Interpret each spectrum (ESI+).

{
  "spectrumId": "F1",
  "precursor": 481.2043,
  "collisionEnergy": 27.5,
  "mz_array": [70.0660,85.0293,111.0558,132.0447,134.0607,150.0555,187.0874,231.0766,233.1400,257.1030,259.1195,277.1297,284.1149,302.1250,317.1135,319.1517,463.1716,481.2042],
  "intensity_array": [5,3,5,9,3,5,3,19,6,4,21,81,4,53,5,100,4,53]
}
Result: Neutral losses: C6H10O5 to 319.1517. By mass alone: 111.0558 C5H7N2O+. Formula candidates: C20H29N6O8+ (score 0.10, explains 91%).

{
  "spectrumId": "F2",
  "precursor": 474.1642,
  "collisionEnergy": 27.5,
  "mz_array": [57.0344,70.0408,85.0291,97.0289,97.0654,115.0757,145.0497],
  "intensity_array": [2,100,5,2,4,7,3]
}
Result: Best ion formula, uncertain: C20H29ClN3O8+. (p = 0.63).
Candidates for C20H28ClN3O8 [M+H]+, with the chance of each: CC(C)(CO)C(OC1OC(CO)C(O)C(O)C1O)C(Oc1ccc(Cl)cc1)n1cncn1 (in silico) (0.14); CC(C)(COC1OC(CO)C(O)C(O)C1O)C(O)C(Oc1ccc(Cl)cc1)n1cncn1 (0.07); other (0.79)
Peaks: 85.0291 C4H5O2+; 115.0757 C6H11O2+

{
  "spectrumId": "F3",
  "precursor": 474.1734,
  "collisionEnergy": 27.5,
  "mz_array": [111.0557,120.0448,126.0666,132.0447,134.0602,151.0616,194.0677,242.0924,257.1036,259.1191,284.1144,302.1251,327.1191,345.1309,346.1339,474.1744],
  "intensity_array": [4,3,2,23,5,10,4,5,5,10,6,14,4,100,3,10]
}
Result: Likely Folinic acid, Nc1nc(=O)c2c([nH]1)NCC(CNc1ccc(C(=O)NC(CCC(=O)O)C(=O)O)cc1)N2C=O (C20H23N7O7, [M+H]+). (p = 0.71).
Candidates for C20H23N7O7 [M+H]+, with the chance of each: Folinic acid, Nc1nc(=O)c2c([nH]1)NCC(CNc1ccc(C(=O)NC(CCC(=O)O)C(=O)O)cc1)N2C=O (0.71); other (0.29)
Peaks: 132.0447 C8H6NO+; 134.0602 C8H8NO+; 151.0616 C6H7N4O+; 194.0677 C7H8N5O2+ (piece *C1CNc2[nH]c(N)nc(=O)c2N1C=O); 242.0924 C13H12N3O2+; 345.1309 C15H17N6O4+; 474.1744 C20H24N7O7+ precursor

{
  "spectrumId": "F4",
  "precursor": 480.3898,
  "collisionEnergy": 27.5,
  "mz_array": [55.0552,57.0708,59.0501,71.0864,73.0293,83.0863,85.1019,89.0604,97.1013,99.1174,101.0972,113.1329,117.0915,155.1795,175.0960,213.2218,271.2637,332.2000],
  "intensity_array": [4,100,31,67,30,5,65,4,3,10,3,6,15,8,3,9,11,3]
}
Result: Best ion formula, uncertain: C25H54NO7+. (p = 0.51).
Peaks: 55.0552 C4H7+; 57.0708 C4H9+; 59.0501 C3H7O+; 71.0864 C5H11+; 73.0293 C3H5O2+; 83.0863 C6H11+; 85.1019 C6H13+; 99.1174 C7H15+; 113.1329 C8H17+; 117.0915 C6H13O2+; 155.1795 C11H23+; 213.2218 C14H29O+; 271.2637 C17H35O2+

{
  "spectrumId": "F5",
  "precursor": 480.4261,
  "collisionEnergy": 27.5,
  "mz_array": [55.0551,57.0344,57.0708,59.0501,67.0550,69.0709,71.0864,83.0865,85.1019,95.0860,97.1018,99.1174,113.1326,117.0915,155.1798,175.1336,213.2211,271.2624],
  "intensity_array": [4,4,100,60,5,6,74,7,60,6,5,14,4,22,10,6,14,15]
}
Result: Ion C26H58NO6+, likely [M+NH4]+ of C26H54O6; structure open. Class: Organooxygen compounds. (p = 0.79).
Candidates for C26H54O6 [M+NH4]+, with the chance of each: CCCCCCCCCCCCOCCOCC(C)OCC(C)OCC(C)OCC(C)O (in silico) (0.12); other (0.88)
Peaks: 57.0708 C4H9+; 59.0501 C3H7O+; 67.0550 C5H7+; 69.0709 C5H9+; 71.0864 C5H11+; 83.0865 C6H11+; 85.1019 C6H13+; 95.0860 C7H11+; 97.1018 C7H13+; 99.1174 C7H15+; 113.1326 C8H17+; 117.0915 C6H13O2+; 155.1798 C11H23+; 175.1336 C9H19O3+; 213.2211 C14H29O+

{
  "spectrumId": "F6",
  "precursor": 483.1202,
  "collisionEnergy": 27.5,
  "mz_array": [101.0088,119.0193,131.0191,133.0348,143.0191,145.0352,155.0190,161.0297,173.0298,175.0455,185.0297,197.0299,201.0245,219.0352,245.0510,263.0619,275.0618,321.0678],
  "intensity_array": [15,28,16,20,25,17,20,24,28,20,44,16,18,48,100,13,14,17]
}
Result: Neutral losses: C6H10O5 to 321.0678.

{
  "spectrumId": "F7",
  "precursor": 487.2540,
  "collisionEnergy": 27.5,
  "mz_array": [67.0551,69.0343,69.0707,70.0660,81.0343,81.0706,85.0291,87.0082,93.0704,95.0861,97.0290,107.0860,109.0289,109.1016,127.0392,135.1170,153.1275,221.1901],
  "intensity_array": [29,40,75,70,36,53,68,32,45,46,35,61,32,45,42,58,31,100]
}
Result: By mass alone: 153.1275 C10H17O+, 135.1170 C10H15+, 127.0392 C6H7O3+, 109.1016 C8H13+, 109.0289 C6H5O2+, 107.0860 C8H11+, 97.0290 C5H5O2+, 95.0861 C7H11+, 93.0704 C7H9+, 87.0082 C3H3O3+, 85.0291 C4H5O2+.

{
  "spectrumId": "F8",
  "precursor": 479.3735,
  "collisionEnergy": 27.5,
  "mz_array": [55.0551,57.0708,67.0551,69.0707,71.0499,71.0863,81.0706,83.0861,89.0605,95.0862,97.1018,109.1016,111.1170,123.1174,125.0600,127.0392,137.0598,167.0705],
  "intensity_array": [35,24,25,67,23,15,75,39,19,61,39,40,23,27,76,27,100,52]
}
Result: Ion C29H51O5+, likely [M+H]+ of C29H50O5; structure open. (p = 0.79).
Peaks: 55.0551 C4H7+; 57.0708 C4H9+; 67.0551 C5H7+; 69.0707 C5H9+; 71.0499 C4H7O+; 71.0863 C5H11+; 81.0706 C6H9+; 83.0861 C6H11+; 95.0862 C7H11+; 97.1018 C7H13+; 109.1016 C8H13+; 111.1170 C8H15+; 123.1174 C9H15+; 125.0600 C7H9O2+; 127.0392 C6H7O3+; 137.0598 C8H9O2+; 167.0705 C9H11O3+

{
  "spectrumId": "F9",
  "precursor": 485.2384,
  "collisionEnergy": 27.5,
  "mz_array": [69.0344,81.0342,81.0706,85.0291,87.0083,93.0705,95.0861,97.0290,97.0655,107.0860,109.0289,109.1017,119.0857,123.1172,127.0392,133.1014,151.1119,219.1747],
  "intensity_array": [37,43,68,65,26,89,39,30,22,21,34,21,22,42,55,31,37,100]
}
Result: By mass alone: 151.1119 C10H15O+, 133.1014 C10H13+, 127.0392 C6H7O3+, 123.1172 C9H15+, 119.0857 C9H11+, 109.1017 C8H13+, 109.0289 C6H5O2+, 107.0860 C8H11+, 97.0655 C6H9O+, 97.0290 C5H5O2+, 95.0861 C7H11+, 93.0705 C7H9+, 87.0083 C3H3O3+.

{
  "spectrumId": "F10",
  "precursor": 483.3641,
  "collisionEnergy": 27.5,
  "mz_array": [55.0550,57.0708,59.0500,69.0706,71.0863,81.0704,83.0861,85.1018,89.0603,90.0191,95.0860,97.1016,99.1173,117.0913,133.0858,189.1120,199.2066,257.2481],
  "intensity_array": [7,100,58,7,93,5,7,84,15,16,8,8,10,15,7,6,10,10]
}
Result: By mass alone: 117.0913 C6H13O2+, 99.1173 C7H15+, 97.1016 C7H13+, 95.0860 C7H11+, 89.0603 C4H9O2+, 85.1018 C6H13+, 83.0861 C6H11+.

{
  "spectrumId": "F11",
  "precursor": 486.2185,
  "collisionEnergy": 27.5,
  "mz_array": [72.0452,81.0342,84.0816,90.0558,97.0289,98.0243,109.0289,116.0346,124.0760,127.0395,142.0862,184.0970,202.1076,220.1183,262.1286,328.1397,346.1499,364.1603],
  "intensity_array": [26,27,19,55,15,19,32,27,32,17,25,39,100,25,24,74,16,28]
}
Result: Ion C19H36NO13+, likely [M+H]+ of C19H35NO13; structure open. (p = 0.85).
Peaks: 72.0452 C3H6NO+; 81.0342 C5H5O+; 84.0816 C5H10N+; 90.0558 C3H8NO2+; 97.0289 C5H5O2+; 98.0243 C4H4NO2+; 109.0289 C6H5O2+; 116.0346 C4H6NO3+; 124.0760 C7H10NO+; 127.0395 C6H7O3+; 142.0862 C7H12NO2+; 184.0970 C9H14NO3+; 202.1076 C9H16NO4+; 220.1183 C9H18NO5+; 262.1286 C11H20NO6+; 364.1603 C15H26NO9+

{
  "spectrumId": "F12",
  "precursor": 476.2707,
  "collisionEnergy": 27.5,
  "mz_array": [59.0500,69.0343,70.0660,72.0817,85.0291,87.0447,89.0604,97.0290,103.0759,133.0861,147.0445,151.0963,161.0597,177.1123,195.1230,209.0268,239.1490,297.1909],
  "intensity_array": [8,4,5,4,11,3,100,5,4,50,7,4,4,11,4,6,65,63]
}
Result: By mass alone: 133.0861 C6H13O3+, 89.0604 C4H9O2+. Commonly read as 133.0861 (polyethylene glycol unit), 89.0604 (polyethylene glycol unit), though other structures fit. Formula candidates: C19H42NO12+ (score 0.44, explains 74%).

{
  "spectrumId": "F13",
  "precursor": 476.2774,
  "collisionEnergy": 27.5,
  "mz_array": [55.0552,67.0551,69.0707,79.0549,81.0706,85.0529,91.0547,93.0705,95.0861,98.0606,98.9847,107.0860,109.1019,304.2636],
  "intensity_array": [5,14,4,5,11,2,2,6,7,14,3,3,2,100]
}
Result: Likely GP-NAE 18:3, CCC=CCC=CCC=CCCCCCCCC(=O)NCCOP(=O)(O)OCC(O)CO or a close isomer (C23H42NO7P, [M+H]+). Class: Glycerophospholipids. (p = 0.71).
Candidates for C23H42NO7P [M+H]+, with the chance of each: GP-NAE 18:3, CCC=CCC=CCC=CCCCCCCCC(=O)NCCOP(=O)(O)OCC(O)CO (0.71); other (0.29)
Peaks: 55.0552 C4H7+; 67.0551 C5H7+; 69.0707 C5H9+; 79.0549 C6H7+; 81.0706 C6H9+; 93.0705 C7H9+; 95.0861 C7H11+; 98.0606 C5H8NO+; 304.2636 C20H34NO+

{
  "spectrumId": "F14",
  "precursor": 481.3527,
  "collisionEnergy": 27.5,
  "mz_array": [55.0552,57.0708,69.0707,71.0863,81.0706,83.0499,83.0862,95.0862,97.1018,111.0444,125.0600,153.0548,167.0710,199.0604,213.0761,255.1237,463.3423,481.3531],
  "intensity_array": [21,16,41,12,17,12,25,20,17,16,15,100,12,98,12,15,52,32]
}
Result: Ion C28H49O6+, likely [M+H]+ of C28H48O6; structure open. (p = 0.82).
Peaks: 55.0552 C4H7+; 57.0708 C4H9+; 69.0707 C5H9+; 71.0863 C5H11+; 81.0706 C6H9+; 83.0499 C5H7O+; 83.0862 C6H11+; 95.0862 C7H11+; 97.1018 C7H13+; 111.0444 C6H7O2+; 125.0600 C7H9O2+; 153.0548 C8H9O3+; 167.0710 C9H11O3+; 199.0604 C9H11O5+; 213.0761 C10H13O5+; 255.1237 C13H19O5+; 463.3423 C28H47O5+ (loss of H2O); 481.3531 C28H49O6+ precursor

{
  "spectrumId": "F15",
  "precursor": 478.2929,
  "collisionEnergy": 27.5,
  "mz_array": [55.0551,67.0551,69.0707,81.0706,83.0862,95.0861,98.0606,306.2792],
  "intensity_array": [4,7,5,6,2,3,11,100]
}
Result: Tentatively GP-NAE 18:2, CCCCCC=CCC=CCCCCCCCC(=O)NCCOP(=O)(O)OCC(O)CO or a related isomer (C23H44NO7P, [M+H]+). (p = 0.65).
Candidates for C23H44NO7P [M+H]+, with the chance of each: GP-NAE 18:2, CCCCCC=CCC=CCCCCCCCC(=O)NCCOP(=O)(O)OCC(O)CO (0.65); other (0.35)
Peaks: 67.0551 C5H7+; 69.0707 C5H9+; 81.0706 C6H9+; 98.0606 C5H8NO+; 306.2792 C20H36NO+

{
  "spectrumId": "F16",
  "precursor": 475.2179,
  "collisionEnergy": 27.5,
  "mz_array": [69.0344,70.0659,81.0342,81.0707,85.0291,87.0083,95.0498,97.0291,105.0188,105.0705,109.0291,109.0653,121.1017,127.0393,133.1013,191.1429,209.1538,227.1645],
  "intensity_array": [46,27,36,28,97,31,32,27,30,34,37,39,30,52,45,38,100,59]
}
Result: By mass alone: 133.1013 C10H13+, 127.0393 C6H7O3+, 121.1017 C9H13+, 109.0653 C7H9O+, 109.0291 C6H5O2+, 105.0705 C8H9+, 105.0188 C3H5O4+, 97.0291 C5H5O2+, 95.0498 C6H7O+, 87.0083 C3H3O3+, 85.0291 C4H5O2+.

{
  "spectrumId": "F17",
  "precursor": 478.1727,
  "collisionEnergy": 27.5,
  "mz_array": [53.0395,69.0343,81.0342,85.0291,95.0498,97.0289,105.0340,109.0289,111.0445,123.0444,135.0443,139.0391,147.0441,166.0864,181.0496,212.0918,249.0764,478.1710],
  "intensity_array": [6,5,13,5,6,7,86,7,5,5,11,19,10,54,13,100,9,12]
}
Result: By mass alone: 139.0391 C7H7O3+, 111.0445 C6H7O2+, 109.0289 C6H5O2+, 97.0289 C5H5O2+, 95.0498 C6H7O+, 85.0291 C4H5O2+, 81.0342 C5H5O+.

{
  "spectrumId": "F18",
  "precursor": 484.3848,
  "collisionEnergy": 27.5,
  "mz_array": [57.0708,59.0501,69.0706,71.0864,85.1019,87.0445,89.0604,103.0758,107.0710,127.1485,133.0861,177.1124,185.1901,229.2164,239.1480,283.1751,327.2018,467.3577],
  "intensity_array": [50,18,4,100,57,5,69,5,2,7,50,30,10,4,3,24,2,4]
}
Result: Tentatively CCCCCCCCCCOCCOCCOCCOCCOCCOCCOCCO or a related isomer (C24H50O8, [M+NH4]+). (p = 0.65).
Candidates for C24H50O8 [M+NH4]+, with the chance of each: CCCCCCCCCCOCCOCCOCCOCCOCCOCCOCCO (0.65); other (0.35)
Peaks: 57.0708 C4H9+; 59.0501 C3H7O+; 69.0706 C5H9+; 71.0864 C5H11+; 85.1019 C6H13+; 87.0445 C4H7O2+; 89.0604 C4H9O2+; 103.0758 C5H11O2+; 127.1485 C9H19+; 133.0861 C6H13O3+; 177.1124 C8H17O4+; 185.1901 C12H25O+; 229.2164 C14H29O2+; 283.1751 C12H27O7+

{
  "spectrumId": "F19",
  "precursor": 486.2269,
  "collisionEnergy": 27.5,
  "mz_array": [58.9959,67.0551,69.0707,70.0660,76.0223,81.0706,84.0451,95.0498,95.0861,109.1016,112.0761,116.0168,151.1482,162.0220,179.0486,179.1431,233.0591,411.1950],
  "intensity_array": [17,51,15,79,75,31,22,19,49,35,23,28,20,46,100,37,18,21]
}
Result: Ion C22H36N3O7S+, likely [M+H]+ of C22H35N3O7S; structure open. (p = 0.89).
Candidates for C22H35N3O7S [M+H]+, with the chance of each: CCCCCCCC=CC=CC(=O)NC(CCC(=O)NC(CS)C(=O)NCC(=O)O)C(=O)O (in silico) (0.11); CCCCCC=CC=CC(CC=O)SCC(NC(=O)CCC(N)C(=O)O)C(=O)NCC(=O)O (in silico) (0.03); other (0.86)
Peaks: 58.9959 C2H3S+; 67.0551 C5H7+; 69.0707 C5H9+; 70.0660 C4H8N+; 76.0223 C2H6NS+; 81.0706 C6H9+; 84.0451 C4H6NO+; 95.0498 C6H7O+; 95.0861 C7H11+; 109.1016 C8H13+; 112.0761 C6H10NO+; 116.0168 C4H6NOS+; 151.1482 C11H19+; 162.0220 C5H8NO3S+; 179.0486 C5H11N2O3S+; 179.1431 C12H19O+; 411.1950 C20H31N2O5S+ (loss of C2H5NO2)

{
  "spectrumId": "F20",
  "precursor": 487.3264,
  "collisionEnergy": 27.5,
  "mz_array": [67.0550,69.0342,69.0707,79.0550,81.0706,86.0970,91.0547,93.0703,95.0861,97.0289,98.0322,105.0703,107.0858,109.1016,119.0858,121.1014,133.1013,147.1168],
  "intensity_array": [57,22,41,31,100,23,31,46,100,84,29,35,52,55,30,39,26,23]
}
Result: By mass alone: 147.1168 C11H15+, 133.1013 C10H13+, 121.1014 C9H13+, 119.0858 C9H11+, 109.1016 C8H13+, 107.0858 C8H11+, 105.0703 C8H9+, 97.0289 C5H5O2+, 95.0861 C7H11+, 93.0703 C7H9+, 91.0547 C7H7+, 86.0970 C5H12N+. Commonly read as 91.0547 (benzyl or tropylium), 86.0970 (leucine or isoleucine immonium), though other structures fit.

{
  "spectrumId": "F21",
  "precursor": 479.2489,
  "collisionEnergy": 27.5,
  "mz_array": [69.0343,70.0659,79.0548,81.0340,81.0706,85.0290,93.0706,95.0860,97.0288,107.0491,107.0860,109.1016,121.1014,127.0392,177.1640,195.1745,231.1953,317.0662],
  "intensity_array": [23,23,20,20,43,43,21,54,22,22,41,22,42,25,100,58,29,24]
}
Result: By mass alone: 127.0392 C6H7O3+, 121.1014 C9H13+, 109.1016 C8H13+, 107.0860 C8H11+, 107.0491 C7H7O+, 97.0288 C5H5O2+, 95.0860 C7H11+, 93.0706 C7H9+, 85.0290 C4H5O2+, 81.0706 C6H9+, 81.0340 C5H5O+, 79.0548 C6H7+.

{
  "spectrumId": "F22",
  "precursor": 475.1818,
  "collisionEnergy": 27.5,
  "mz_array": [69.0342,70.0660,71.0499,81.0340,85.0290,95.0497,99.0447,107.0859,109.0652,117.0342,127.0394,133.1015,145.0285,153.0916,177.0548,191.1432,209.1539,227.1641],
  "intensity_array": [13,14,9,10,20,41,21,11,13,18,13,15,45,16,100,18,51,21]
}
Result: By mass alone: 153.0916 C9H13O2+, 133.1015 C10H13+, 127.0394 C6H7O3+, 109.0652 C7H9O+, 107.0859 C8H11+, 99.0447 C5H7O2+, 95.0497 C6H7O+, 85.0290 C4H5O2+, 81.0340 C5H5O+.

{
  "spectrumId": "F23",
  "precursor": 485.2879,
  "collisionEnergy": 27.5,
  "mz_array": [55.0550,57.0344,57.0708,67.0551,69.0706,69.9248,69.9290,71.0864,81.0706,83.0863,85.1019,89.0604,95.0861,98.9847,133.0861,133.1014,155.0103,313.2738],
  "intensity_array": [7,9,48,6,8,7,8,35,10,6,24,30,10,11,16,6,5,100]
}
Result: Tentatively the lipid LPG 16:0 (C22H45O9P, [M+H]+). (p = 0.61).
Peaks: 55.0550 C4H7+; 57.0344 C3H5O+; 57.0708 C4H9+; 67.0551 C5H7+; 69.0706 C5H9+; 71.0864 C5H11+; 81.0706 C6H9+; 83.0863 C6H11+; 85.1019 C6H13+; 89.0604 C4H9O2+; 95.0861 C7H11+; 98.9847 H4O4P+; 133.0861 C6H13O3+; 133.1014 C10H13+; 155.0103 C3H8O5P+; 313.2738 C19H37O3+

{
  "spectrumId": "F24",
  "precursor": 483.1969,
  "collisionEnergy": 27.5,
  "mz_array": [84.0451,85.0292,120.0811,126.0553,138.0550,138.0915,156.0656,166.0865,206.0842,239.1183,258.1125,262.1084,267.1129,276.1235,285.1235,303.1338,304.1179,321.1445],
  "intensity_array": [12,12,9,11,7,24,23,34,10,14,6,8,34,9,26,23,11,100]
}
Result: Ion C22H31N2O10+, likely [M+H]+ of C22H30N2O10; structure open. (p = 0.81).
Peaks: 84.0451 C4H6NO+; 85.0292 C4H5O2+; 120.0811 C8H10N+; 126.0553 C6H8NO2+; 138.0550 C7H8NO2+; 138.0915 C8H12NO+; 156.0656 C7H10NO3+; 166.0865 C9H12NO2+; 206.0842 C14H10N2+•; 239.1183 C15H15N2O+; 258.1125 C15H16NO3+; 262.1084 C14H16NO4+; 276.1235 C15H18NO4+; 285.1235 C16H17N2O3+; 304.1179 C16H18NO5+; 321.1445 C16H21N2O5+

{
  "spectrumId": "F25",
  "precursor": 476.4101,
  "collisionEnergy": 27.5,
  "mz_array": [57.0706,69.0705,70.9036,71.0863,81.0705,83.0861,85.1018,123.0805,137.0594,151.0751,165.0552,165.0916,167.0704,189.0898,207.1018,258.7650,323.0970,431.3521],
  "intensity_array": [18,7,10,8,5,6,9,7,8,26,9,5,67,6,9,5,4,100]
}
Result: Formula candidates: C30H54NO3+ (score 0.74, explains 61%). The first would be C30H53NO3 as [M+H]+. If C30H54NO3+: main product ions: 431.3521 C28H47O3+, 207.1018 C12H15O3+, 167.0704 C9H11O3+, 165.0916 C10H13O2+, 165.0552 C9H9O3+, 151.0751 C9H11O2+, 137.0594 C8H9O2+, 123.0805 C8H11O+, 85.1018 C6H13+, 83.0861 C6H11+, 81.0705 C6H9+, 71.0863 C5H11+, 69.0705 C5H9+, 57.0706 C4H9+.

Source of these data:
Study organism: Pterocarpus macrocarpus
Instrument: Q Exactive
Title: Reference metabolome of Pterocarpus macrocarpus, several tissues, redundant spectra removed
